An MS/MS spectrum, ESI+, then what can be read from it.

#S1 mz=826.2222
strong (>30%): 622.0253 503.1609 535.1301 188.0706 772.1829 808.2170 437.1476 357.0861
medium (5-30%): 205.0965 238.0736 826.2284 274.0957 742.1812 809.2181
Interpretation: Mass differences fit H2O to 808.2170. Retention time: 2.4 min.

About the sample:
Organism: Mus musculus
MS platform: maXis 4G
Run details: extract: methanol-water (7:3); treatment: glycocholic acid gavage; material: liver
Dataset: Bile acids gavage experiment
MassIVE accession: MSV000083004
